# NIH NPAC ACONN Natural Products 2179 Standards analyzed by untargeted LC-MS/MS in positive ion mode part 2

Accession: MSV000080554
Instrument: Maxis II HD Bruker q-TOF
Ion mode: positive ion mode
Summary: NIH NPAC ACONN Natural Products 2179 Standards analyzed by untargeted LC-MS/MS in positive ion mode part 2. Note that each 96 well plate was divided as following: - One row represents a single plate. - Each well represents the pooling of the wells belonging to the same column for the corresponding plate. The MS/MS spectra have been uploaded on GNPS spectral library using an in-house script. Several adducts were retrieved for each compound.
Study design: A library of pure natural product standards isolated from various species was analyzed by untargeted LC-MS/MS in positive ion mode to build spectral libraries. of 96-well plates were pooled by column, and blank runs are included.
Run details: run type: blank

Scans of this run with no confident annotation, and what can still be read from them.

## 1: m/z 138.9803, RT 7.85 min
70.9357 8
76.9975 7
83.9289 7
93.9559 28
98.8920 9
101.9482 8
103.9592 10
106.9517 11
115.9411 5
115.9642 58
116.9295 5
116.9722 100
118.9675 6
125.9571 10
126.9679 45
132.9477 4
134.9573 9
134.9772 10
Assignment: Likely inorganic or metal-containing ion.

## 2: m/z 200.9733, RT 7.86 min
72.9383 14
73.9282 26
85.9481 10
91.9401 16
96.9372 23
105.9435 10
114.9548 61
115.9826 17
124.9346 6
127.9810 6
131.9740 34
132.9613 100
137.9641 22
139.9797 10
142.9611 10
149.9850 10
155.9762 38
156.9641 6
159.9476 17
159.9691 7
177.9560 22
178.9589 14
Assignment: Likely inorganic or metal-containing ion. This scan alone may not settle the call.

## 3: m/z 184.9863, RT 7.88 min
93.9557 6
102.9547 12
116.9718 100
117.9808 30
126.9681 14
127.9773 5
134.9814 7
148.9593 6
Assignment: Likely inorganic or metal-containing ion.

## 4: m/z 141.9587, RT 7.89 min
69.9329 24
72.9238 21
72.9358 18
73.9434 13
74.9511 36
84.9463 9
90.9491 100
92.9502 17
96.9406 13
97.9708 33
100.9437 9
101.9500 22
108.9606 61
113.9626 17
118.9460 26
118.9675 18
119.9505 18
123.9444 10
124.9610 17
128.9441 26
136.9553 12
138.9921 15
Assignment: Likely inorganic or metal-containing ion.

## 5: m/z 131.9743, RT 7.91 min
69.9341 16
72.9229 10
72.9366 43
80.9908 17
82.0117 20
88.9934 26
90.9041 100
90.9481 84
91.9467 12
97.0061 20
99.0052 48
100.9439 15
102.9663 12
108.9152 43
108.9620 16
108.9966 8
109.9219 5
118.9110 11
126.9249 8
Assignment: Likely inorganic or metal-containing ion. This scan alone may not settle the call.

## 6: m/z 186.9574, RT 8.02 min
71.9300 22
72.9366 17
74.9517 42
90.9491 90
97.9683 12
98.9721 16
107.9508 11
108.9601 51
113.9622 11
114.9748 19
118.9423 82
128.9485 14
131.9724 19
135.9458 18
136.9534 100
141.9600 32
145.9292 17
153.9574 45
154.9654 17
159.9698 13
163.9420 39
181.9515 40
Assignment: Likely inorganic or metal-containing ion.

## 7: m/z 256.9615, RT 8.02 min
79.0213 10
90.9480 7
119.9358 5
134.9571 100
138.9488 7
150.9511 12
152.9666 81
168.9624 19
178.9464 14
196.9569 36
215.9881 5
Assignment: Likely inorganic or metal-containing ion.

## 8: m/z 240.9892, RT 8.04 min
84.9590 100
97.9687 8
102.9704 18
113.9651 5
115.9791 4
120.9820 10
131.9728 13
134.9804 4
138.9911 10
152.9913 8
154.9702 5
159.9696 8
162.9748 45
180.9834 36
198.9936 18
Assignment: Likely inorganic or metal-containing ion.

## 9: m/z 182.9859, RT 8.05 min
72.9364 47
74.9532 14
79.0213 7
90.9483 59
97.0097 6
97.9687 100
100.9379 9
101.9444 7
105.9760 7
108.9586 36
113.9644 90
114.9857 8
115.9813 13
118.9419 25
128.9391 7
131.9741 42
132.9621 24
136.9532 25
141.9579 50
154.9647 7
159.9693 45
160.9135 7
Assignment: Likely inorganic or metal-containing ion.

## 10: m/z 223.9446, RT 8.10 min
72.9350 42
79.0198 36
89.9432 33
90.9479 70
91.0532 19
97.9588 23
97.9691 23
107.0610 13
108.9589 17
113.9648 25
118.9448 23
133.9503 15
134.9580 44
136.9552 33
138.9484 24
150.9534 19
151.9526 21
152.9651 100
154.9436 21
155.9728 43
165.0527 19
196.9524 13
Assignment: Likely inorganic or metal-containing ion. This scan alone may not settle the call.
